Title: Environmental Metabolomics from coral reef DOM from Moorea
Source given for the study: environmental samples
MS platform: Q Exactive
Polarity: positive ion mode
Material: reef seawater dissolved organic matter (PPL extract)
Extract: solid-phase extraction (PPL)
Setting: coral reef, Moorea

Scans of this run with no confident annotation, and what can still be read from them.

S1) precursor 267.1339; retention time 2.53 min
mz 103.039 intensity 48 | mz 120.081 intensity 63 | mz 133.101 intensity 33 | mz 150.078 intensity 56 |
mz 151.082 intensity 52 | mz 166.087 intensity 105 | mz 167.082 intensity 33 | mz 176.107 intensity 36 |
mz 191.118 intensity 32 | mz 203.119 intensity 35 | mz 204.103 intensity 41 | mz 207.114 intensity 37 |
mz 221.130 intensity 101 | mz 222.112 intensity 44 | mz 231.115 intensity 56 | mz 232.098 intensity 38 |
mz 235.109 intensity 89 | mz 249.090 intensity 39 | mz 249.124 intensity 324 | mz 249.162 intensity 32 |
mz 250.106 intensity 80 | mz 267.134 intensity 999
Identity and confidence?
Precursor loses NH3 to 250.106, H2O to 249.124, H2O + NH3 to 232.098, CH3NO to 222.112. Ion C13H19N2O4+, likely [M+H]+ of C13H18N2O4; structure open.

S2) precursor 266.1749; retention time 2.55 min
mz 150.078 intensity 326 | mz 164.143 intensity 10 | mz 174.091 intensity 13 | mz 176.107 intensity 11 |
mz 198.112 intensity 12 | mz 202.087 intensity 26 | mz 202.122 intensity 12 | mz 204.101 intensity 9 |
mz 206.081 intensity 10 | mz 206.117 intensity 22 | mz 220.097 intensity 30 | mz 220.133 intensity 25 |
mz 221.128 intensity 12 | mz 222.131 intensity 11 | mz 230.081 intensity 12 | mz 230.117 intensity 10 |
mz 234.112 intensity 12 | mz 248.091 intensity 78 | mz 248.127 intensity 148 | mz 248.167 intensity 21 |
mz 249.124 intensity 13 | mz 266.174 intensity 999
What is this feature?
Tentative composition C15H24NO3+.

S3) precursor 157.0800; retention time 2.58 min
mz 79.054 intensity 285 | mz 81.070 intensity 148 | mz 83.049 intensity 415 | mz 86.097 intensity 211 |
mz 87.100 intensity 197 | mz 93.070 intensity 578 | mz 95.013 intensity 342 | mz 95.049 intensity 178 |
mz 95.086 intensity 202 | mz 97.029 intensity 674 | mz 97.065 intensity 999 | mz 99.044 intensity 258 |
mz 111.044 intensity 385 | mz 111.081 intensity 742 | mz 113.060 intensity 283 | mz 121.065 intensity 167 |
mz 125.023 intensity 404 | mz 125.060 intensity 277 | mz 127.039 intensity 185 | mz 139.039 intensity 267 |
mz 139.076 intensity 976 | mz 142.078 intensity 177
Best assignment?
Low-mass fragments fit 95.086 C7H11+, 93.070 C7H9+, 79.054 C6H7+.

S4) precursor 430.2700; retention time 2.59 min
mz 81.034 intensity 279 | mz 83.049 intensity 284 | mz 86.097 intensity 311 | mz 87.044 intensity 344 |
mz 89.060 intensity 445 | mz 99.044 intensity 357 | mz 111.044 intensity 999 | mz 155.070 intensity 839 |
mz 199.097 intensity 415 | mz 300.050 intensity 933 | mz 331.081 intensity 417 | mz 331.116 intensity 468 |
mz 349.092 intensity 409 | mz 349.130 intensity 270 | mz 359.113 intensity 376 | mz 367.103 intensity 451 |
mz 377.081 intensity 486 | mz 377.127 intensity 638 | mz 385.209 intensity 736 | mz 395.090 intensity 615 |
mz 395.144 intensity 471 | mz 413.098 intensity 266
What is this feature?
Low-mass fragments fit 155.070 C8H11O3+, 111.044 C6H7O2+, 89.060 C4H9O2+. Often a marker: 89.060 (polyethylene glycol unit); isomers are possible.

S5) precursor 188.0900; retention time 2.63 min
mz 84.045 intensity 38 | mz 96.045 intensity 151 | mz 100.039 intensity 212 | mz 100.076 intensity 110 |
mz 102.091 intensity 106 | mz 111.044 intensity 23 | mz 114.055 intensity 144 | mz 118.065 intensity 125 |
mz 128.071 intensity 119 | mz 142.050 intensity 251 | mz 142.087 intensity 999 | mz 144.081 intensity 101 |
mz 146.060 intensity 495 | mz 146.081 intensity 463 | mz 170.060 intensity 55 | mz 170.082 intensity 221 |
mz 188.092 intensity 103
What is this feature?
Ion C8H14NO4+, likely [M+H]+ of C8H13NO4; structure open.

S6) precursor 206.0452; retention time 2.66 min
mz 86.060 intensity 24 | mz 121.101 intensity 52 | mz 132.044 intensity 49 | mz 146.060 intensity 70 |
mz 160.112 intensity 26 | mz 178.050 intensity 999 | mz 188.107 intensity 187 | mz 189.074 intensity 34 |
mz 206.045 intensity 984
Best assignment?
Precursor loses CO to 178.050. Tentatively xanthurenic acid, O=C(O)c1cc(O)c2cccc(O)c2n1 (C10H7NO4, [M+H]+). Likely class: Quinolines and derivatives.
Ranked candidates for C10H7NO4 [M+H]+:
xanthurenic acid, O=C(O)c1cc(O)c2cccc(O)c2n1 (0.57)
6-hydroxykynurenic acid, O=C(O)c1cc(=O)c2cc(O)ccc2[nH]1 (0.05)
none of these (0.38)

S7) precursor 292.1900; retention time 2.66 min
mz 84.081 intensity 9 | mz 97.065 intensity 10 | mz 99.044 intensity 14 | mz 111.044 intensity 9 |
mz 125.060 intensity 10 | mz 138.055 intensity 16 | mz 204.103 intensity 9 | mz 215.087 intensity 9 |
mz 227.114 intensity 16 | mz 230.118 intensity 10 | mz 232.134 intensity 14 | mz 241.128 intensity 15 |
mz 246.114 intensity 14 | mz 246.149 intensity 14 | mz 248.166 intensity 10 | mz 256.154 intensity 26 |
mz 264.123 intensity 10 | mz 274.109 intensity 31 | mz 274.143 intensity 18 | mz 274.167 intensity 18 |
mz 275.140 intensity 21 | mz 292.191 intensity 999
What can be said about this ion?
Tentative composition C17H26NO3+.

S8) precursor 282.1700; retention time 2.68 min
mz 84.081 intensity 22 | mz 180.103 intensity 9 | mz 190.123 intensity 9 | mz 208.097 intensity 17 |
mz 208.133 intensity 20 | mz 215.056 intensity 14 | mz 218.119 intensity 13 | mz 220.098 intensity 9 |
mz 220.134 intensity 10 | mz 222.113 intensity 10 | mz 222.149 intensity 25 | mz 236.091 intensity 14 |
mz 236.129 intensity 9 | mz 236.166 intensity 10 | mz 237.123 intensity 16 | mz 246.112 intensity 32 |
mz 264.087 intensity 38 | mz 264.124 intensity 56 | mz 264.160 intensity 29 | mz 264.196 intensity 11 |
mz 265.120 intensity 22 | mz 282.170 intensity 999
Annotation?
Precursor loses H2O to 264.160, CH2O2 to 236.166, C2H4O2 to 222.149. Ion C15H24NO4+, likely [M+H]+ of C15H23NO4; structure open.
